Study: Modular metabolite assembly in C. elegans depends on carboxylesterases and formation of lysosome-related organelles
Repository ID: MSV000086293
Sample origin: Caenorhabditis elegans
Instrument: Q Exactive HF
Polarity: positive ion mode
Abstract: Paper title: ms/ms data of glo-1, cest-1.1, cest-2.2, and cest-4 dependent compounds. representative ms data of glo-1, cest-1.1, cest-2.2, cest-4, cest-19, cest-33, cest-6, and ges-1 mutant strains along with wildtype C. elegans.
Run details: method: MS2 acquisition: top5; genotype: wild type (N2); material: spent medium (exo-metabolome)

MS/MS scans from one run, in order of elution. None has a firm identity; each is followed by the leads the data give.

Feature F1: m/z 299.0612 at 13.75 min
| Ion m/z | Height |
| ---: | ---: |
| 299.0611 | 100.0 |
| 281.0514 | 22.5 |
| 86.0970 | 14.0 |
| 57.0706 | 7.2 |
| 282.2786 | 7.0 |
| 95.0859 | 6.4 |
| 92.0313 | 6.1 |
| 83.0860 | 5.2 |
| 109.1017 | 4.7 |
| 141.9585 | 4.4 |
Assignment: Precursor loses H2O to 281.0514. Low-mass fragments fit 95.0859 C7H11+, 86.0970 C5H12N+, 83.0860 C6H11+, 57.0706 C4H9+.

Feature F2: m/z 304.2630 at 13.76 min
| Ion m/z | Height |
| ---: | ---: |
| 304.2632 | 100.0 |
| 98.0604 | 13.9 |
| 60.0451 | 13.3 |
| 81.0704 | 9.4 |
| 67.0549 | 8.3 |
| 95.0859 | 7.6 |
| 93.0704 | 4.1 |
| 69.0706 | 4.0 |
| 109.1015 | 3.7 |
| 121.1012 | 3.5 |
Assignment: Best ion formula, uncertain: C20H34NO+. Estimated probability 0.78.
Assigned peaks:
  304.2632 C20H34NO+ precursor
  121.1012 C9H13+
  109.1015 C8H13+
  98.0604 C5H8NO+
  95.0859 C7H11+
  93.0704 C7H9+
  81.0704 C6H9+
  69.0706 C5H9+
  67.0549 C5H7+
  60.0451 C2H6NO+

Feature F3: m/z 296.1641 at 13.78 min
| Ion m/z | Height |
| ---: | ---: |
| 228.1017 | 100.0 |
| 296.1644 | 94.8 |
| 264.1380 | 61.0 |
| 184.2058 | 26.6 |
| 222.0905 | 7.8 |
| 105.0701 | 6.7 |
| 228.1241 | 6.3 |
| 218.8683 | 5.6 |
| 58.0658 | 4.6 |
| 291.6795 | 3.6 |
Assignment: Best ion formula, uncertain: C19H22NO2+. Estimated probability 0.77.
Assigned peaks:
  296.1644 C19H22NO2+ precursor
  228.1017 C14H14NO2+ (loss of C5H8)
  105.0701 C8H9+
  58.0658 C3H8N+

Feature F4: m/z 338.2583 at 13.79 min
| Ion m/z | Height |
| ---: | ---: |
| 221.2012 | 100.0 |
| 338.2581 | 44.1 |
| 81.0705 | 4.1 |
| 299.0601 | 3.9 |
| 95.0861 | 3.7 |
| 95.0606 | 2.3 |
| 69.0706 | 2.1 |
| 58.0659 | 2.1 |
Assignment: Ranked ion formulas (unconfirmed): C22H32N3+ (score 0.68, explains 75%). Under C22H32N3+: main product ions: 221.2012 C14H25N2+, 81.0705 C6H9+.

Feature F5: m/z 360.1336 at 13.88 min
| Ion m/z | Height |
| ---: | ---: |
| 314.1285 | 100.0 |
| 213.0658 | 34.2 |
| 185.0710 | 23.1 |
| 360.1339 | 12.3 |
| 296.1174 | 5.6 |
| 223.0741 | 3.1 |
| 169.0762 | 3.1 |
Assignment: Ion formula C21H18N3O3+; adduct and structure open.

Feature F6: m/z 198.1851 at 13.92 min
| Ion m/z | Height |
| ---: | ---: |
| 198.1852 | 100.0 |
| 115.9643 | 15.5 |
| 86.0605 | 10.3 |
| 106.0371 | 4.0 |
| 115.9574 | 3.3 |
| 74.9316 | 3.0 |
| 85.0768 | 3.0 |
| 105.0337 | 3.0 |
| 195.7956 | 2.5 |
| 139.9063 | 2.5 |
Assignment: Best ion formula, uncertain: C12H24NO+.

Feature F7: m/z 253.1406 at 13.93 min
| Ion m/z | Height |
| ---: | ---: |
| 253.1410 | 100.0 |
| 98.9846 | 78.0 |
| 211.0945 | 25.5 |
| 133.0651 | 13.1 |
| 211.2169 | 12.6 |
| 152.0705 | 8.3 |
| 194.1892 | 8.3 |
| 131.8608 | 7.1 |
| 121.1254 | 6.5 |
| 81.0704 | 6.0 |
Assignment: Best ion formula, uncertain: C12H22NaO4+. Estimated probability 0.51.
Assigned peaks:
  253.1410 C12H22NaO4+ precursor
  211.0945 C9H16NaO4+ (loss of C3H6)
  133.0651 C9H9O+
  81.0704 C6H9+

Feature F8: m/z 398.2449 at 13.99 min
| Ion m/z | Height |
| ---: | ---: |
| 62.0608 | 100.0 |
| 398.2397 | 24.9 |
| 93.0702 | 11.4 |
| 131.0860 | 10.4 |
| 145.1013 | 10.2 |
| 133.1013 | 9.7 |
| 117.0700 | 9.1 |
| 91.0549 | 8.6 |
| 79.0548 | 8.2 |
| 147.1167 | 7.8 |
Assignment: Low-mass fragments fit 147.1167 C11H15+, 145.1013 C11H13+, 133.1013 C10H13+, 131.0860 C10H11+, 117.0700 C9H9+, 93.0702 C7H9+, 91.0549 C7H7+, 79.0548 C6H7+.

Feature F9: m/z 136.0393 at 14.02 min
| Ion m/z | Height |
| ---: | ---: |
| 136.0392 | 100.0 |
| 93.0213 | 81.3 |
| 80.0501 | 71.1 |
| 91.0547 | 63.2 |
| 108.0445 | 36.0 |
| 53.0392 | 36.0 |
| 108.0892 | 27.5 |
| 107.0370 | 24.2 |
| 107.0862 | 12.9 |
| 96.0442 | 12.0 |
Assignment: Likely formula C7H5NO2 ([M+H]+, ion C7H6NO2+). Estimated probability 0.86.
Assigned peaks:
  136.0392 C7H6NO2+ precursor
  108.0445 C6H6NO+ (loss of CO)
  107.0370 C6H5NO+•
  93.0213 C5H3NO+•
  80.0501 C5H6N+ (loss of C2O2)
  53.0392 C4H5+ (loss of C3HNO2)

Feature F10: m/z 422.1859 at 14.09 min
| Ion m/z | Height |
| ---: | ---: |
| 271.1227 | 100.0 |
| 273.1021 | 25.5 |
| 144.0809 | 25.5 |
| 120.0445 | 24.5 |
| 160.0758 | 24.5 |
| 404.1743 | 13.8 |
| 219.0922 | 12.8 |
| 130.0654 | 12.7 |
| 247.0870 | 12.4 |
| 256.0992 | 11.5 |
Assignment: Low-mass fragments fit 160.0758 C10H10NO+, 144.0809 C10H10N+, 130.0654 C9H8N+.

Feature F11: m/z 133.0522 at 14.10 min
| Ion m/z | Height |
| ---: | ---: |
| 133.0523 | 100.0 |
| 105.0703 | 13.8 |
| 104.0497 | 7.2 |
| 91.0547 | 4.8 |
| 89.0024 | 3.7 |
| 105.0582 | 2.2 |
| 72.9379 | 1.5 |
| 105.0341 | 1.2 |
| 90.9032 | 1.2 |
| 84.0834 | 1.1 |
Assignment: Precursor loses CO to 105.0582. Low-mass fragments fit 104.0497 C7H6N+, 91.0547 C7H7+.

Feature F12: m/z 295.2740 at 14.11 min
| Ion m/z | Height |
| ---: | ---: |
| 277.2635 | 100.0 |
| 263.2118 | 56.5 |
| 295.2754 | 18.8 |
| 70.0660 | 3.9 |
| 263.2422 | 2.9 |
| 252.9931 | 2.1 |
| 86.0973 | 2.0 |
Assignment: Best ion formula, uncertain: C18H35N2O+.

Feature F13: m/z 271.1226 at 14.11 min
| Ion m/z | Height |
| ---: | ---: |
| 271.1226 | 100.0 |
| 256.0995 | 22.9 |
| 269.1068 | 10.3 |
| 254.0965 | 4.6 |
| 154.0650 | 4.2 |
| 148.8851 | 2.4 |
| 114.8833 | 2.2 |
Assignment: Likely formula C19H14N2 ([M+H]+, ion C19H15N2+). Estimated probability 0.87.
Assigned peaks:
  271.1226 C19H15N2+ precursor
  256.0995 C18H12N2+•
  254.0965 C19H12N+ (loss of NH3)
  154.0650 C11H8N+
Candidates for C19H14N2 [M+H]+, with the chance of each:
  6,13-dihydro-5H-indolo[3,2-c]acridine, c1ccc2nc3c(cc2c1)CCc1c-3[nH]c2ccccc12, p=0.10
  C1=Cc2c([nH]c3ccccc23)Cc2c1[nH]c1ccccc21, p=0.03
  something else, p=0.87

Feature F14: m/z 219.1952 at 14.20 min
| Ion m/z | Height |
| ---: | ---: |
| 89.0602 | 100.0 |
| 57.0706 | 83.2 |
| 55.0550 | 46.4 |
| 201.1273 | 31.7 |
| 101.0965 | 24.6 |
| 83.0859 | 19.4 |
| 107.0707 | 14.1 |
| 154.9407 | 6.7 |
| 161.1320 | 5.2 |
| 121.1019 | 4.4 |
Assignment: [M+H]+ of C12H26O3; best candidate, uncertain: 1-[2-(2-butoxyethoxy)ethoxy]butane, CCCCOCCOCCOCCCC. Estimated probability 0.70.
Assigned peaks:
  121.1019 C9H13+ (loss of C3H14O3)
  107.0707 C4H11O3+
  101.0965 C6H13O+
  83.0859 C6H11+
  57.0706 C4H9+
  55.0550 C4H7+
Candidates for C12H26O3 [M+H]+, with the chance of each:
  1-[2-(2-butoxyethoxy)ethoxy]butane, CCCCOCCOCCOCCCC, p=0.70
  something else, p=0.30

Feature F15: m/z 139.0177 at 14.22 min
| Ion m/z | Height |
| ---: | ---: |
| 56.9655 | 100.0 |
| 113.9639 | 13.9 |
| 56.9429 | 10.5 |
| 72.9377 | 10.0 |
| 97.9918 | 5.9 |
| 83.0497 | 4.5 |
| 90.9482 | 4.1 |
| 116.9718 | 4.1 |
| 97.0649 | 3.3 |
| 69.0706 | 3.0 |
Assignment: Reads as inorganic or metal-containing ion. Estimated probability 0.80.

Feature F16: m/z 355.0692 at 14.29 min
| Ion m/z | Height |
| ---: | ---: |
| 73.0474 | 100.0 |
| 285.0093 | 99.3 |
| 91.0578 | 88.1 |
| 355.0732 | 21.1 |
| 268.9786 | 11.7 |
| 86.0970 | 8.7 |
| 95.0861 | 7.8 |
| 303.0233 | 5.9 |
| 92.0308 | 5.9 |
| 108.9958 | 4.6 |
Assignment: Reads as siloxane background ion. Estimated probability 0.95.

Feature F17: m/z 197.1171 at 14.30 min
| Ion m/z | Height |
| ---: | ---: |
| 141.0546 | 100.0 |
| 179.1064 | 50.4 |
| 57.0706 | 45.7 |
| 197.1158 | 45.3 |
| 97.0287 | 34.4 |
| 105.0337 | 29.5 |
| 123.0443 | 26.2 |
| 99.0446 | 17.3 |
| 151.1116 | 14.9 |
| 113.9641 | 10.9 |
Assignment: Likely formula C11H16O3 ([M+H]+, ion C11H17O3+). Estimated probability 0.77.
Assigned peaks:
  197.1158 C11H17O3+ precursor
  179.1064 C11H15O2+ (loss of H2O)
  151.1116 C10H15O+ (loss of CH2O2)
  141.0546 C7H9O3+ (loss of C4H8)
  123.0443 C7H7O2+ (loss of C4H10O)
  105.0337 C7H5O+ (loss of C4H12O2)
  99.0446 C5H7O2+ (loss of C6H10O)
  97.0287 C5H5O2+
  57.0706 C4H9+

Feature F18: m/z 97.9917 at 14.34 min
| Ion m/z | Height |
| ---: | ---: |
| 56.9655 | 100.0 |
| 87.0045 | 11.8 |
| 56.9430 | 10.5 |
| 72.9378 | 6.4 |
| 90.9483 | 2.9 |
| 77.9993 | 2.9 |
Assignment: Reads as inorganic or metal-containing ion. Estimated probability 0.80.

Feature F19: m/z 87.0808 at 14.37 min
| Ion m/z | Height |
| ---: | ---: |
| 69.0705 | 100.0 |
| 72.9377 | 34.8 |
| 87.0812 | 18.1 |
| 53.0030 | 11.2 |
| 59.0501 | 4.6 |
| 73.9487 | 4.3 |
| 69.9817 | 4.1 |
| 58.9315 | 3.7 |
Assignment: Precursor loses H2O to 69.0705. Low-mass fragments fit 69.0705 C5H9+.

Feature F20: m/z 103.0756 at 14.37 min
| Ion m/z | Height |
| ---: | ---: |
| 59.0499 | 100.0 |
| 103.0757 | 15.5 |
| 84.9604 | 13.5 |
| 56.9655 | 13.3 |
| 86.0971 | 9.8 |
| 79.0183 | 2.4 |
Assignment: Likely formula C5H10O2 ([M+H]+, ion C5H11O2+). Estimated probability 0.83.
Assigned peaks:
  103.0757 C5H11O2+ precursor
  59.0499 C3H7O+ (loss of C2H4O)
Candidates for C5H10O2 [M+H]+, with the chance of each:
  2,4-Dimethyl-1,3-dioxolane, CC1COC(C)O1, p=0.15
  something else, p=0.85

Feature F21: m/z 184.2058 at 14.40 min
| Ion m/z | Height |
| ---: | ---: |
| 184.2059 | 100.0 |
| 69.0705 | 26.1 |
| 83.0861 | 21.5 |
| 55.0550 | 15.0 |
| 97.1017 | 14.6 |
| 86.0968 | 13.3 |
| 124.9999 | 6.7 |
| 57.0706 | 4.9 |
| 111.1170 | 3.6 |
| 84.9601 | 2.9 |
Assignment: Likely formula C12H25N ([M+H]+, ion C12H26N+). Estimated probability 0.82.
Assigned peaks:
  184.2059 C12H26N+ precursor
  111.1170 C8H15+ (loss of C4H11N)
  97.1017 C7H13+ (loss of C5H13N)
  86.0968 C5H12N+ (loss of C7H14)
  83.0861 C6H11+
  69.0705 C5H9+
  57.0706 C4H9+
  55.0550 C4H7+

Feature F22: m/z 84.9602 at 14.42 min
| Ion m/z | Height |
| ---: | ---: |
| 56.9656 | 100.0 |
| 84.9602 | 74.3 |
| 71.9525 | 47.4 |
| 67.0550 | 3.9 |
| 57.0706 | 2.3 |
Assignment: Reads as inorganic or metal-containing ion. Estimated probability 0.80.

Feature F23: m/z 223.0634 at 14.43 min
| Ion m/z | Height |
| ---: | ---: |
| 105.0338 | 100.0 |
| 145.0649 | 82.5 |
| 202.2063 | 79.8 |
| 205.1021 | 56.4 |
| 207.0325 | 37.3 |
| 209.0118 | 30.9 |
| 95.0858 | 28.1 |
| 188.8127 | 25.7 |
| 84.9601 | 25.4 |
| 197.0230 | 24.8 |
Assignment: Low-mass fragments fit 95.0858 C7H11+.

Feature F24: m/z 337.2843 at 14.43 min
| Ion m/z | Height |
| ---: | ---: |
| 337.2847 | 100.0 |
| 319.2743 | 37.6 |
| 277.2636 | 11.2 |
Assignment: Likely formula C20H36N2O2 ([M+H]+, ion C20H37N2O2+). Estimated probability 0.72.
Assigned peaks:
  337.2847 C20H37N2O2+ precursor
  319.2743 C20H35N2O+ (loss of H2O)

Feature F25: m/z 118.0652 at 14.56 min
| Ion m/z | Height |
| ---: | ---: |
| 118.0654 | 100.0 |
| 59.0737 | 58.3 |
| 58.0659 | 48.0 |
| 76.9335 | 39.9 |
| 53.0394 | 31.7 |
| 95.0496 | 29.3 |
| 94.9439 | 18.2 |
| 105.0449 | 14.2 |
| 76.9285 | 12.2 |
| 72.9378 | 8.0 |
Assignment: Ion formula C8H8N+; adduct and structure open.

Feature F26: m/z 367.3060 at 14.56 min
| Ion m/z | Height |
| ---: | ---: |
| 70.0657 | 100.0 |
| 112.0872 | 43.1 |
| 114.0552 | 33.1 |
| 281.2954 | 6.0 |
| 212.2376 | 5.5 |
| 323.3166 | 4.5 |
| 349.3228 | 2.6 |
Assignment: Likely formula C20H38N4O2 ([M+H]+, ion C20H39N4O2+). Estimated probability 0.88.
Assigned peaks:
  281.2954 C18H37N2+ (loss of C2H2N2O2)
  212.2376 C14H30N+
  114.0552 C5H8NO2+
  112.0872 C5H10N3+
  70.0657 C4H8N+

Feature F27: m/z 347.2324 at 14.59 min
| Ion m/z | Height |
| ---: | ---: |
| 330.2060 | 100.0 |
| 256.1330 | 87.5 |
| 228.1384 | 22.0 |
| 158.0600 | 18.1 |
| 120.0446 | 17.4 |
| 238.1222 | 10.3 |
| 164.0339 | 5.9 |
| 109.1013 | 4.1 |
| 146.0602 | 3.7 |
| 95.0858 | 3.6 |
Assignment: Best ion formula, uncertain: C20H31N2O3+.

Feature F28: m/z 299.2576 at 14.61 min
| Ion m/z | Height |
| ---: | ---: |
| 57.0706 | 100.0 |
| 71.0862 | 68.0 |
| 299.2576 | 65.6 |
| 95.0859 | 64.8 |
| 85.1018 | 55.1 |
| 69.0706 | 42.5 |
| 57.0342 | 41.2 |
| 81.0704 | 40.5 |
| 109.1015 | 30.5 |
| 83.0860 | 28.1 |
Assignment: Probably MG 15:0, C18H36O4, as [M+H-H2O]+. Estimated probability 0.81.
Assigned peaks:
  299.2576 C18H35O3+ precursor
  109.1015 C8H13+
  95.0859 C7H11+
  85.1018 C6H13+
  83.0860 C6H11+
  81.0704 C6H9+
  71.0862 C5H11+
  69.0706 C5H9+
  57.0706 C4H9+
  57.0342 C3H5O+

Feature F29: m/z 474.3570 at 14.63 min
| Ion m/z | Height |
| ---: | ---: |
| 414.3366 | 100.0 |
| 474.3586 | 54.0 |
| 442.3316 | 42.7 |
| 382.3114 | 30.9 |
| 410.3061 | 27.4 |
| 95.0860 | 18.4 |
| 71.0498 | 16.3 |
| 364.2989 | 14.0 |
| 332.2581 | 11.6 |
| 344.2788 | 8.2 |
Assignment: Best ion formula, uncertain: C29H48NO4+. Class: Steroids and steroid derivatives. Estimated probability 0.84.
Assigned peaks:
  474.3586 C29H48NO4+ precursor
  442.3316 C28H44NO3+ (loss of CH4O)
  414.3366 C27H44NO2+ (loss of C2H4O2)
  410.3061 C27H40NO2+ (loss of C2H8O2)
  382.3114 C26H40NO+ (loss of C3H8O3)
  364.2989 C23H40O3+•
  95.0860 C7H11+
  71.0498 C4H7O+

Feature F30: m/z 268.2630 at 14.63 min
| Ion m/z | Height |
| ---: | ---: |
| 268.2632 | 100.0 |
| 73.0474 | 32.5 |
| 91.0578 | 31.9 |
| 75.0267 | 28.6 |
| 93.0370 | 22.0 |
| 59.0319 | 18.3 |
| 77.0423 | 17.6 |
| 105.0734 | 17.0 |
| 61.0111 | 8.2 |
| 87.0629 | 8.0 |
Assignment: Best ion formula, uncertain: C17H34NO+. This scan alone may not settle the call. Some main peaks are unassigned, so the spectrum may be mixed.
